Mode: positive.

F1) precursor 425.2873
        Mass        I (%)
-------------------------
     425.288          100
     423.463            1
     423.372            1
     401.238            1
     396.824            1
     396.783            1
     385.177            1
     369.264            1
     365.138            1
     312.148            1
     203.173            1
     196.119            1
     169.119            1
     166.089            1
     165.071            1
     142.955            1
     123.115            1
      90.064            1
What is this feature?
Tentative composition C22H42NaO6+. This scan alone may not settle the call. Elutes at 7.3 min.

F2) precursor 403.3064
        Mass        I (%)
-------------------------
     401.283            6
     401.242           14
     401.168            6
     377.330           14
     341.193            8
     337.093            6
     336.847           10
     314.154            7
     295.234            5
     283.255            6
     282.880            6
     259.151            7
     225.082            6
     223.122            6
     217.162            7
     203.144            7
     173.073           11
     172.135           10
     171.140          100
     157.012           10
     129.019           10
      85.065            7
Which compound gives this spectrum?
Tentative composition C22H43O6+. Some main peaks are unassigned, so the spectrum may be mixed. Elutes at 7.3 min.

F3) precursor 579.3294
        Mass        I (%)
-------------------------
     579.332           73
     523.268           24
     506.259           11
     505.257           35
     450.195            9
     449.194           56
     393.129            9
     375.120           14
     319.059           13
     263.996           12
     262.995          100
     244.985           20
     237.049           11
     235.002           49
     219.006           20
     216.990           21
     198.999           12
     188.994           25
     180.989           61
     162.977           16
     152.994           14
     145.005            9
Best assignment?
Tentative composition C28H52O10P+. Elutes at 7.3 min.
Fragment ions: 145.005 C5H6O3P+ | 152.994 C3H6O5P+ | 180.989 C4H6O6P+ | 188.994 C6H6O5P+ | 216.990 C7H6O6P+ | 219.006 C7H8O6P+ | 244.985 C8H6O7P+ | 262.995 C8H8O8P+ | 449.194 C20H34O9P+ | 505.257 C24H42O9P+ (C4H10O lost) | 523.268 C24H44O10P+ (C4H8 lost) | 579.332 precursor

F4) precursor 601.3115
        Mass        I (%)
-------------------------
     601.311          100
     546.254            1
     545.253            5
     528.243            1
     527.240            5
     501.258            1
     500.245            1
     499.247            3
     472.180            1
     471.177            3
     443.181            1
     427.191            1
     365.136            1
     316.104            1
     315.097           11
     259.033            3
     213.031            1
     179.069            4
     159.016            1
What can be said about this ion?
Ion C28H51NaO10P+, likely [M+Na]+ of C28H51O10P; structure open. Elutes at 7.3 min.
Fragment ions: 315.097 C12H21NaO6P+ | 443.181 C19H33NaO8P+ | 471.177 C20H33NaO9P+ | 499.247 C25H40O8P+ | 501.258 C23H43NaO8P+ | 527.240 C24H41NaO9P+ (C4H10O lost) | 601.311 precursor

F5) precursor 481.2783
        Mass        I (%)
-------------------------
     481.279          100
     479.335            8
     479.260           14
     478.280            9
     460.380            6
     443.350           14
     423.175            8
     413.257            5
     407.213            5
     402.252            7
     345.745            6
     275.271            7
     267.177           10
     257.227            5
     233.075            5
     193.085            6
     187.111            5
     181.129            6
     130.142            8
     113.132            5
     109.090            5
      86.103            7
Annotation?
Tentative composition C24H42NaO8+. Another ion of the same compound would help confirm this. Elutes at 7.4 min.

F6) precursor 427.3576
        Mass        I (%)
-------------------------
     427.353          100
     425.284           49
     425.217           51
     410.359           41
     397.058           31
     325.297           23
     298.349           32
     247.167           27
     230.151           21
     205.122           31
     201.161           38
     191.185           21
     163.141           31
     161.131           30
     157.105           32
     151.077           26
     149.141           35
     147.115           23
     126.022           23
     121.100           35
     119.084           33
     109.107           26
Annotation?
Tentative composition C29H47O2+. Elutes at 7.4 min.

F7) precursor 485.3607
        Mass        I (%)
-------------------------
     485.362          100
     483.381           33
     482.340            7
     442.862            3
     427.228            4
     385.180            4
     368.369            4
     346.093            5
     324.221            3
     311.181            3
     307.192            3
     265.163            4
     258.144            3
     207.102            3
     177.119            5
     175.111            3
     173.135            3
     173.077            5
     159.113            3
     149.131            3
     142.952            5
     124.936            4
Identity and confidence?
Tentative composition C31H49O4+. This scan alone may not settle the call. Elutes at 7.4 min.

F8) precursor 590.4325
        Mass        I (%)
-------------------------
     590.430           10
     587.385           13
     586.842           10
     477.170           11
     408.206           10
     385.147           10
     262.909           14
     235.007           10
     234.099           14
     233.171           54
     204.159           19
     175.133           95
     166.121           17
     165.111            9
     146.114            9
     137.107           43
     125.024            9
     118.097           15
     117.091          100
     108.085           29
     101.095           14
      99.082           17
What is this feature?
By mass alone: 125.024 C6H5O3+, 118.097 C4H12N3O+. Elutes at 7.4 min.

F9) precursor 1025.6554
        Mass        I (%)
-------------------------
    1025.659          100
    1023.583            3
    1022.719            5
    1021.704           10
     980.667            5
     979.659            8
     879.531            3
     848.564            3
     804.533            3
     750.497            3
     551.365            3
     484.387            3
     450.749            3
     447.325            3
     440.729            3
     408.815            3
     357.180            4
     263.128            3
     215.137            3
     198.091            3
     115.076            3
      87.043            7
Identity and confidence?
By mass alone: 115.076 C6H11O2+. Elutes at 7.5 min.

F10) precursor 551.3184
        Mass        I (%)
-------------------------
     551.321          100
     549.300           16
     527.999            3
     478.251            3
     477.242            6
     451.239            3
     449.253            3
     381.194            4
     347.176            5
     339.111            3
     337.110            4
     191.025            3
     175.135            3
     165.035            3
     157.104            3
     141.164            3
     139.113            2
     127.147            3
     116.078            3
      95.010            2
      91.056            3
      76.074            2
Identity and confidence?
Tentative composition C28H48NaO9+. Another ion of the same compound would help confirm this. Elutes at 7.5 min.

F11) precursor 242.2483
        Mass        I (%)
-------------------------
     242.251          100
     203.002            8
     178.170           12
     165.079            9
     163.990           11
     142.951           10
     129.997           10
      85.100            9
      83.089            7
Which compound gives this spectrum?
Tentative composition C15H32NO+. This scan alone may not settle the call. Elutes at 7.5 min.

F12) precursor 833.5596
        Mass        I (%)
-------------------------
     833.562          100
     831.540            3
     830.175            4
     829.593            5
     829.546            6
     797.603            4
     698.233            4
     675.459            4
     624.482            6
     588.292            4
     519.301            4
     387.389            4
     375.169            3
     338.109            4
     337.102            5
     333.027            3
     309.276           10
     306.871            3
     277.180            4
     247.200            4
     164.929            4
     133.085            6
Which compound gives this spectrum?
Tentative composition C42H82NaO14+. Another ion of the same compound would help confirm this. Elutes at 7.5 min.

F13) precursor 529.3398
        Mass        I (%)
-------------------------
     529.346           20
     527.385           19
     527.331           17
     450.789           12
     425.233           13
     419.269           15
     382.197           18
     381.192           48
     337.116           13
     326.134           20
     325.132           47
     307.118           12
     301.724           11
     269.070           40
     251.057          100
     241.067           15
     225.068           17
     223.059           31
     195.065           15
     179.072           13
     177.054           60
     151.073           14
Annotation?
Tentative composition C28H49O9+. This scan alone may not settle the call. Elutes at 7.5 min.

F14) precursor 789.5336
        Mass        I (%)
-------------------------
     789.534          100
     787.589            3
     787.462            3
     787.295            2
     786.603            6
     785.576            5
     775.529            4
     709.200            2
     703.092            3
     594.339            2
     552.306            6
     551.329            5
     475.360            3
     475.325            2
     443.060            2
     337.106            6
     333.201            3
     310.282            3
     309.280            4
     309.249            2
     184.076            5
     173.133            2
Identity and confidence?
By mass alone: 173.133 C13H17+. Elutes at 7.5 min.

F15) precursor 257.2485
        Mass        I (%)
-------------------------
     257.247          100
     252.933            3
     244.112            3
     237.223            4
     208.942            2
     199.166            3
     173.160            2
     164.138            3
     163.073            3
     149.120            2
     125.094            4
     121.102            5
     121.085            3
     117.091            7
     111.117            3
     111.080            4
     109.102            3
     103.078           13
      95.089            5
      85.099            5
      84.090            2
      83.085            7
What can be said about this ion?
The ion is C16H33O2+. Elutes at 7.5 min.

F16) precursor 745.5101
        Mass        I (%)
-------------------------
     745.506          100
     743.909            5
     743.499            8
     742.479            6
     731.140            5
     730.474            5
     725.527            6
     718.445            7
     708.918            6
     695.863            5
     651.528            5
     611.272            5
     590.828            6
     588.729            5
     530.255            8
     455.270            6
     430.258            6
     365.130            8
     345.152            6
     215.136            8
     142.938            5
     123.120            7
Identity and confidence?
Tentative composition C38H74NaO12+. This scan alone may not settle the call. Elutes at 7.6 min.

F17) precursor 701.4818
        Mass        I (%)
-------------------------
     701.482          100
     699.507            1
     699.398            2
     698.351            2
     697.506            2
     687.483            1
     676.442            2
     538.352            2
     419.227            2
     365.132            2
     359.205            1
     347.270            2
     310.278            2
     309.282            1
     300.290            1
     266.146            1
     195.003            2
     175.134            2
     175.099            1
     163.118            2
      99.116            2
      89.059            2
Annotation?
Tentative composition C36H70NaO11+. This scan alone may not settle the call. Elutes at 7.6 min.

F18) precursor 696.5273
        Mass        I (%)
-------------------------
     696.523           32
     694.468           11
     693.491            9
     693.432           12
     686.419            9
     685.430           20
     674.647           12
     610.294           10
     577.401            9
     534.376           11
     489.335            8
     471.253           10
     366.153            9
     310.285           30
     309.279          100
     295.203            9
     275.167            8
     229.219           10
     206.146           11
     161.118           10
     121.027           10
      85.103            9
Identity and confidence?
Ion C36H74NO11+, likely [M+NH4]+ of C36H70O11; structure open. This scan alone may not settle the call. Elutes at 7.6 min.
Structure candidates for C36H70O11 [M+NH4]+, most likely first: CCCCCCCCC=CCCCCCCCC(=O)OCCOCCOCCOCCOCCOCCOCCOCCOCCO 48% | none of these 52%
Fragment ions: 161.118 C8H17O3+ | 309.279 C20H37O2+ | 696.523 precursor

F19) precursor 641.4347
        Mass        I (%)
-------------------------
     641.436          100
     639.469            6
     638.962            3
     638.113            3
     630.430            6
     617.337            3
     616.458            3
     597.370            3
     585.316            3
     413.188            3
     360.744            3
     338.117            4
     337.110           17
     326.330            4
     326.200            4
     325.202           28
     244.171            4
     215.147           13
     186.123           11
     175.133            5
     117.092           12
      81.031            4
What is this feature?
By mass alone: 117.092 C6H13O2+. Elutes at 7.6 min.

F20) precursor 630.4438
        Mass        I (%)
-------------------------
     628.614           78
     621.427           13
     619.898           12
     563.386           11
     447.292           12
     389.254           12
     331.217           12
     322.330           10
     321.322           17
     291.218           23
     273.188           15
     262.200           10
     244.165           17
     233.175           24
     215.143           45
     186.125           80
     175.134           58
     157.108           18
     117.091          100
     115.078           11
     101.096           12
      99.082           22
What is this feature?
By mass alone: 157.108 C6H13N4O+, 117.091 C6H13O2+. Elutes at 7.6 min.

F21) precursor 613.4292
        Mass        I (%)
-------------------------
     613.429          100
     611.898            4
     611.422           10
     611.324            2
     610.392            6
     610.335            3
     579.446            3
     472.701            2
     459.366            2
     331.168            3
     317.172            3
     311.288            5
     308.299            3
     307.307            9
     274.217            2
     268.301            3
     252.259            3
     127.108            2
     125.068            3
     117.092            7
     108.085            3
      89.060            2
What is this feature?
The ion is C32H62NaO9+. Another ion of the same compound would help confirm this. Elutes at 7.6 min.

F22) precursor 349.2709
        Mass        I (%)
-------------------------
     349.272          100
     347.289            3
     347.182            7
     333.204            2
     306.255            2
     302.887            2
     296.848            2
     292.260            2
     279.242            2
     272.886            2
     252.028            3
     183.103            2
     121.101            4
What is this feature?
Tentative composition C20H38NaO3+. Another ion of the same compound would help confirm this. Elutes at 7.7 min.

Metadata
Source: Homo sapiens
Mass spectrometer: maXis
Study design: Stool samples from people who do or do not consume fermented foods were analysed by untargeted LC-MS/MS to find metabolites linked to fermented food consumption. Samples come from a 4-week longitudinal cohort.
Run details: material: feces
Study: Danone fermentation study
